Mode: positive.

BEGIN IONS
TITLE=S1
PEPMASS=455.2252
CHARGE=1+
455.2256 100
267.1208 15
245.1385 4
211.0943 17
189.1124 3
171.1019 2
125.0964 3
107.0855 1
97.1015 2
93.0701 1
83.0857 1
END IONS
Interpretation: Best ion formula, uncertain: C21H36NaO9+. Retention time: 3.9 min.
Peak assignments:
97.1015 C7H13+
107.0855 C8H11+
125.0964 C8H13O+
171.1019 C9H15O3+
189.1124 C9H17O4+
211.0943 C9H16NaO4+
245.1385 C12H21O5+
267.1208 C12H20NaO5+ loss of C9H16O4
455.2256 precursor

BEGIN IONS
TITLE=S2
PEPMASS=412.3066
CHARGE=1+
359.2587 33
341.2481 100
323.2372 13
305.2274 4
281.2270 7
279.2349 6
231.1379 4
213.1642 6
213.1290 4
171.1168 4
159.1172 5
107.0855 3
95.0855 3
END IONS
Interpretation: [M+NH4]+ of C23H38O5; best candidate, uncertain: Norcholic acid, CC(CC(=O)O)C1CCC2C3C(O)CC4CC(O)CCC4(C)C3CC(O)C12C. Retention time: 3.9 min.
Structure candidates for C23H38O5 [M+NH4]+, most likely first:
Norcholic acid, CC(CC(=O)O)C1CCC2C3C(O)CC4CC(O)CCC4(C)C3CC(O)C12C: 53%
CC(CCC(=O)O)C1CCC2C1C(O)CC1C2C(O)CC2CC(O)CCC21C: 8%
CC(CCC(=O)O)C1CCC2C3C(O)CC4CC(O)CCC4C3CC(O)C12C: 5%
Noravicholic acid, CC(CC(=O)O)C1C(O)CC2C3C(O)CC4CC(O)CCC4(C)C3CCC21C: 4%
CC(CCC(=O)O)C1C(O)CC2C1CCC1C2C(O)CC2CC(O)CCC21C: 4%
something else: 26%
Peak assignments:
159.1172 C12H15+
213.1642 C16H21+ loss of C7H21NO5
281.2270 C21H29+ loss of C2H13NO5
323.2372 C23H31O+ loss of H11NO4
341.2481 C23H33O2+ loss of H9NO3
359.2587 C23H35O3+ loss of 2 H2O + NH3

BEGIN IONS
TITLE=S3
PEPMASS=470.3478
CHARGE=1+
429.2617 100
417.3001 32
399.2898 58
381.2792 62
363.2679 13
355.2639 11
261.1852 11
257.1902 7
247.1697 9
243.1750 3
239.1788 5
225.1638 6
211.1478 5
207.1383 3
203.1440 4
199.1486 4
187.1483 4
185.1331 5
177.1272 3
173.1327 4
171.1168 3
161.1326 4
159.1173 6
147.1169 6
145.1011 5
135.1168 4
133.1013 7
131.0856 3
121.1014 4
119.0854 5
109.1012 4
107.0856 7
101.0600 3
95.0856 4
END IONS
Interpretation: Ion C26H48NO6+, likely [M+NH4]+ of C26H44O6; structure open. Retention time: 3.9 min.
Structure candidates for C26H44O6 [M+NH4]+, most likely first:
CCC1C(O)C2C(CC(O)C3(C)C2CC(O)C3C(C)CCC(=O)O)C2(C)CCC(O)CC12: 10%
CCC1C(O)C2C(CC(O)C3(C)C(CCC(CO)C(=O)O)CCC23)C2(C)CCC(O)CC12: 3%
CCC1C(O)C2C(CC(O)C3(C)C(C(C)CC(O)C(=O)O)CCC23)C2(C)CCC(O)CC12: 3%
CC(O)C1C(O)C2C(CC(O)C3(C)C(C(C)CCC(=O)O)CCC23)C2(C)CCC(O)CC12 (in silico): 3%
something else: 81%
Peak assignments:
107.0856 C8H11+
119.0854 C9H11+
121.1014 C9H13+
133.1013 C10H13+
145.1011 C11H13+
147.1169 C11H15+
159.1173 C12H15+
185.1331 C14H17+
187.1483 C14H19+
211.1478 C16H19+
225.1638 C17H21+
239.1788 C18H23+
247.1697 C16H23O2+
257.1902 C18H25O+
355.2639 C24H35O2+ loss of C2H13NO4
381.2792 C26H37O2+ loss of H11NO4
399.2898 C26H39O3+ loss of H9NO3
417.3001 C26H41O4+ loss of 2 H2O + NH3

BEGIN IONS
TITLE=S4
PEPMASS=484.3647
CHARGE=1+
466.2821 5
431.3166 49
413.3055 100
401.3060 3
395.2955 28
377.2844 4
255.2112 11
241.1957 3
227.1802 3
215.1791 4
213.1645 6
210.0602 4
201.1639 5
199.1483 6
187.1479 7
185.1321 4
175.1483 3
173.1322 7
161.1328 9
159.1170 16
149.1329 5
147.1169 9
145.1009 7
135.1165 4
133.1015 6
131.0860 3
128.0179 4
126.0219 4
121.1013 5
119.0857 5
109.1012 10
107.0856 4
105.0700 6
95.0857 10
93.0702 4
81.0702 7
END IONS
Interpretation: Likely CC(CCCC(CO)C(=O)O)C1CCC2C3C(O)CC4CC(O)CCC4(C)C3CC(O)C12C or a close isomer (C27H46O6, [M+NH4]+). Retention time: 3.9 min.
Structure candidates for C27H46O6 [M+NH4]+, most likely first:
CC(CCC(O)C(C)C(=O)O)C1CCC2C3C(O)CC4CC(O)CCC4(C)C3CC(O)C12C: 9%
CC(CCCC(CO)C(=O)O)C1CCC2C3C(O)CC4CC(O)CCC4(C)C3CC(O)C12C: 8%
CC(CCCC(C)C1CCC2C3C(O)CC4CC(O)CC(O)C4(C)C3CC(O)C12C)C(=O)O: 3%
something else: 80%
Peak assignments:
81.0702 C6H9+
93.0702 C7H9+
95.0857 C7H11+
105.0700 C8H9+
109.1012 C8H13+
119.0857 C9H11+
121.1013 C9H13+
133.1015 C10H13+
135.1165 C10H15+
145.1009 C11H13+
147.1169 C11H15+
149.1329 C11H17+
159.1170 C12H15+
161.1328 C12H17+
173.1322 C13H17+
185.1321 C14H17+
187.1479 C14H19+
199.1483 C15H19+
201.1639 C15H21+
213.1645 C16H21+
215.1791 C16H23+
255.2112 C19H27+
395.2955 C27H39O2+ loss of H11NO4
413.3055 C27H41O3+ loss of H9NO3
431.3166 C27H43O4+ loss of 2 H2O + NH3

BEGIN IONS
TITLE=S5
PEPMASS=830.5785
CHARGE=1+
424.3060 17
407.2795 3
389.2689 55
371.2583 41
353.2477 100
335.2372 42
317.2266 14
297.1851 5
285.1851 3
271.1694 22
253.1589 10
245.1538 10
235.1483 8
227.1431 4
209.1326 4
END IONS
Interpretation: Likely 3-Dehydrocholic acid, CC(CCC(=O)O)C1CCC2C3C(O)CC4CC(=O)CCC4(C)C3CC(O)C12C or a close isomer (C24H38O5, [2M+NH4]+). This ion alone may not settle the call. Retention time: 4.0 min.
Peak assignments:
235.1483 C18H19+
245.1538 C16H21O2+
253.1589 C18H21O+
271.1694 C18H23O2+
297.1851 C20H25O2+
317.2266 C24H29+
335.2372 C24H31O+
353.2477 C24H33O2+
371.2583 C24H35O3+
389.2689 C24H37O4+
424.3060 C24H42NO5+

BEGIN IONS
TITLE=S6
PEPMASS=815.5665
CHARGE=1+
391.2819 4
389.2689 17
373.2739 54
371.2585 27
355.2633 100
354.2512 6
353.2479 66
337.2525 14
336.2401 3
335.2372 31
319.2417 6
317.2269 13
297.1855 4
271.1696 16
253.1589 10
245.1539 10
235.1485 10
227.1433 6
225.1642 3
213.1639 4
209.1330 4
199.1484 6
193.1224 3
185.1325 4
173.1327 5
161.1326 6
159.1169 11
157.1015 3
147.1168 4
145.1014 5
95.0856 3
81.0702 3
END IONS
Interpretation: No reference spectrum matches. Formula: undetermined. Low-mass fragments fit 161.1326 C12H17+, 159.1169 C12H15+, 145.1014 C11H13+. Retention time: 4.0 min.

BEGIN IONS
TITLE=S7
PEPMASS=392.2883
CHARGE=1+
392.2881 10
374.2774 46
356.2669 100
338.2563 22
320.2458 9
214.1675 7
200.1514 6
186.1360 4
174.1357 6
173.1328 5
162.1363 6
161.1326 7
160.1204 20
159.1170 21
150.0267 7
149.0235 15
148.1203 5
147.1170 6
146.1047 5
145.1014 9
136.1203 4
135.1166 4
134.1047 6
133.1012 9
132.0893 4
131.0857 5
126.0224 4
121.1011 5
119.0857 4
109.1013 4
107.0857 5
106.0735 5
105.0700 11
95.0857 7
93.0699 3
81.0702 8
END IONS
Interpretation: Ion formula C24H39O4+; adduct and structure open. The selected precursor is its M+1 isotope peak. Retention time: 4.0 min.

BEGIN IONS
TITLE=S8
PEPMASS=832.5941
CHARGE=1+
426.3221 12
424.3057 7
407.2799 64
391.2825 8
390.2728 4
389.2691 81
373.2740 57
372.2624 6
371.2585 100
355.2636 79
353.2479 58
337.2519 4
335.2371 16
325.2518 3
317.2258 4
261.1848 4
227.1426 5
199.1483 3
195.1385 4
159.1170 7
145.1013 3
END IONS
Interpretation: Best ion formula, uncertain: C48H82NO10+. Retention time: 4.1 min.
Peak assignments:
159.1170 C12H15+
195.1385 C12H19O2+
227.1426 C16H19O+
261.1848 C17H25O2+
317.2258 C24H29+
335.2371 C24H31O+
337.2519 C24H33O+
353.2479 C24H33O2+
355.2636 C24H35O2+
371.2585 C24H35O3+
373.2740 C24H37O3+
389.2691 C24H37O4+
407.2799 C24H39O5+
424.3057 C24H42NO5+
426.3221 C24H44NO5+

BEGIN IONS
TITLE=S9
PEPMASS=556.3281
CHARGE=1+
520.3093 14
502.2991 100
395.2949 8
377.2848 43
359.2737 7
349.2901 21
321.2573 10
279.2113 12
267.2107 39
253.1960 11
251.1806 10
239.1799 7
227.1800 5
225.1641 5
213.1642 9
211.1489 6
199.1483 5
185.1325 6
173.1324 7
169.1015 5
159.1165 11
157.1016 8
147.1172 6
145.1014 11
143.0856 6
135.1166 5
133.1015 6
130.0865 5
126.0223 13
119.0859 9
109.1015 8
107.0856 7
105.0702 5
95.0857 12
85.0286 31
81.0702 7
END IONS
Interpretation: Ion C29H50NO7S+, likely [M+H]+ of C29H49NO7S; structure open. Class: Steroids and steroid derivatives. Retention time: 4.1 min.
Peak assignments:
81.0702 C6H9+
85.0286 C4H5O2+
95.0857 C7H11+
105.0702 C8H9+
107.0856 C8H11+
109.1015 C8H13+
119.0859 C9H11+
126.0223 C2H8NO3S+
130.0865 C6H12NO2+
133.1015 C10H13+
135.1166 C10H15+
143.0856 C11H11+
145.1014 C11H13+
147.1172 C11H15+
157.1016 C12H13+
159.1165 C12H15+
169.1015 C13H13+
173.1324 C13H17+
185.1325 C14H17+
199.1483 C15H19+
211.1489 C16H19+
213.1642 C16H21+
225.1641 C17H21+
227.1800 C17H23+
239.1799 C18H23+
251.1806 C19H23+
253.1960 C19H25+
267.2107 C20H27+
279.2113 C21H27+
349.2901 C26H37+
359.2737 C27H35+ loss of C2H15NO7S
377.2848 C27H37O+ loss of C2H13NO6S
395.2949 C27H39O2+ loss of C2H11NO5S
502.2991 C29H44NO4S+ loss of 3 H2O
520.3093 C29H46NO5S+ loss of 2 H2O

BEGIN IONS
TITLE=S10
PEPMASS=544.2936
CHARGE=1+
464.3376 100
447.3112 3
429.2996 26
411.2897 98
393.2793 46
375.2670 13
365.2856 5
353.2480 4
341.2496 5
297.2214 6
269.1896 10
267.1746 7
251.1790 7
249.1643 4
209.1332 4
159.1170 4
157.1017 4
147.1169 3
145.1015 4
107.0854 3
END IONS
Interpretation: Best ion formula, uncertain: C27H46NO8S+. Retention time: 4.3 min.

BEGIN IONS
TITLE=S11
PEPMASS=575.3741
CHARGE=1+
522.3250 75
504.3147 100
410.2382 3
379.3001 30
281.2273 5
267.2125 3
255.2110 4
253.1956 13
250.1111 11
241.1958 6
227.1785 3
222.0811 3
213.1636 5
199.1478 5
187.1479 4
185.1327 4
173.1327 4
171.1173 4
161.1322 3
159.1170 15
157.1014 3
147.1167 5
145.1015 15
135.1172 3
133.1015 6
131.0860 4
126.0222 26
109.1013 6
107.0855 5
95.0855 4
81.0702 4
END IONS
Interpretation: [M+NH4]+ of C29H51NO7S; a weak lead is CC(CCCC(C)C1CCC2C3C(O)CC4CC(O)CCC4(C)C3CC(O)C12C)C(=O)NCCS(=O)(=O)O or something close to it. Retention time: 4.3 min.
Structure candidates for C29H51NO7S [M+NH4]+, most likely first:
CC(CCCC(C)C1CCC2C3C(O)CC4CC(O)CCC4(C)C3CC(O)C12C)C(=O)NCCS(=O)(=O)O: 22%
CC(CCCC(C)C1CCC2C3C(O)CC4CC(O)CC(O)C4(C)C3CCC12C)C(=O)NCCS(=O)(=O)O: 3%
something else: 75%
Peak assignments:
81.0702 C6H9+
107.0855 C8H11+
109.1013 C8H13+
126.0222 C2H8NO3S+
133.1015 C10H13+
145.1015 C11H13+
147.1167 C11H15+
159.1170 C12H15+
171.1173 C13H15+
185.1327 C14H17+
199.1478 C15H19+
213.1636 C16H21+
241.1958 C18H25+
250.1111 C10H20NO4S+
253.1956 C19H25+
255.2110 C19H27+
281.2273 C21H29+
504.3147 C29H46NO4S+ loss of H9NO3
522.3250 C29H48NO5S+ loss of 2 H2O + NH3

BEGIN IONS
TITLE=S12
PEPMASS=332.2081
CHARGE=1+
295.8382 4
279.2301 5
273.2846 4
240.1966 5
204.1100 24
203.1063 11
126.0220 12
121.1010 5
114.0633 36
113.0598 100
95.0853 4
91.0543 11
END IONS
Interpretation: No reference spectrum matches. Formula: undetermined. Low-mass fragments fit 121.1010 C9H13+, 91.0543 C7H7+. Retention time: 4.3 min.

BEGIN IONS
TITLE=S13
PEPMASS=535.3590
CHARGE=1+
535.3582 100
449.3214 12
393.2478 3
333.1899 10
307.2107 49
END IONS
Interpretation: Ion C25H48N6NaO5+, likely [M+Na]+ of C25H48N6O5; structure open. Retention time: 4.4 min.
Structure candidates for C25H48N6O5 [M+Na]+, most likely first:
CC(C)OC(=O)NCCCCCCNC(=O)NCCCCCCNC(=O)NCCCCCCN=C=O (in silico): 14%
something else: 86%
Peak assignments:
393.2478 C18H34N4NaO4+ loss of C7H14N2O
449.3214 C21H42N6NaO3+ loss of C4H6O2
535.3582 precursor

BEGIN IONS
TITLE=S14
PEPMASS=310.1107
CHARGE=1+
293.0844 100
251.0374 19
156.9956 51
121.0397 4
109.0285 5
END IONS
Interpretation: [M+NH4]+ of C15H16O4S; best candidate, uncertain: 4-((4-Isopropoxyphenyl)sulfonyl)phenol, CC(C)Oc1ccc(S(=O)(=O)c2ccc(O)cc2)cc1. Retention time: 4.5 min.
Structure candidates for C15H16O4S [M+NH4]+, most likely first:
4-((4-Isopropoxyphenyl)sulfonyl)phenol, CC(C)Oc1ccc(S(=O)(=O)c2ccc(O)cc2)cc1: 60%
something else: 40%
Peak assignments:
109.0285 C6H5O2+
156.9956 C6H5O3S+ loss of C9H15NO
251.0374 C12H11O4S+ loss of C3H9N
293.0844 C15H17O4S+ loss of NH3

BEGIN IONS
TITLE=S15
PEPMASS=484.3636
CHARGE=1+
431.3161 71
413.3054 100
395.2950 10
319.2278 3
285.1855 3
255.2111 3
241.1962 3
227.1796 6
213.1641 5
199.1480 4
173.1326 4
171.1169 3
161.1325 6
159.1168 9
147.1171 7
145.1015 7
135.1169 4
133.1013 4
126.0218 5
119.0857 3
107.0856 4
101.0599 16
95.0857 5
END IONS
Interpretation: Likely CC(CCCC(CO)C(=O)O)C1CCC2C3C(O)CC4CC(O)CCC4(C)C3CC(O)C12C or a close isomer (C27H46O6, [M+NH4]+). Class: Steroids and steroid derivatives. Retention time: 4.5 min.
Structure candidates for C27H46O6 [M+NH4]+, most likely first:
CC(CCC(O)C(C)C(=O)O)C1CCC2C3C(O)CC4CC(O)CCC4(C)C3CC(O)C12C: 9%
CC(CCCC(CO)C(=O)O)C1CCC2C3C(O)CC4CC(O)CCC4(C)C3CC(O)C12C: 8%
CC(CCCC(C)C1CCC2C3C(O)CC4CC(O)CC(O)C4(C)C3CC(O)C12C)C(=O)O: 3%
something else: 80%
Peak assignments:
95.0857 C7H11+
101.0599 C5H9O2+
107.0856 C8H11+
135.1169 C10H15+
145.1015 C11H13+
147.1171 C11H15+
159.1168 C12H15+
161.1325 C12H17+
199.1480 C15H19+
213.1641 C16H21+
227.1796 C17H23+
395.2950 C27H39O2+ loss of H11NO4
413.3054 C27H41O3+ loss of H9NO3
431.3161 C27H43O4+ loss of 2 H2O + NH3

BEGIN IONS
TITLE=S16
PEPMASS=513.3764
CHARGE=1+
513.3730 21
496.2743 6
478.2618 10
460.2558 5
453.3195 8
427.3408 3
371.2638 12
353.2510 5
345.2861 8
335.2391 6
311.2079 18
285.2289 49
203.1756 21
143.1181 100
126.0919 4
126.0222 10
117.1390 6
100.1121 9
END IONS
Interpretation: Best ion formula, uncertain: C25H49N6O5+. This ion alone may not settle the call. Retention time: 4.5 min.
Peak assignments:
100.1121 C6H14N+
117.1390 C6H17N2+
126.0919 C7H12NO+
143.1181 C7H15N2O+
203.1756 C10H23N2O2+
285.2289 C14H29N4O2+
311.2079 C15H27N4O3+
345.2861 C17H37N4O3+ loss of C8H12N2O2
353.2510 C13H33N6O5+ loss of C12H16
371.2638 C18H35N4O4+ loss of C7H14N2O
453.3195 C22H41N6O4+ loss of C3H8O
513.3730 precursor

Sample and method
Species: Mus musculus
Mass spectrometer: Q Exactive
Material: feces
Data set: IHCair BSH mouse fecal QE
Accession: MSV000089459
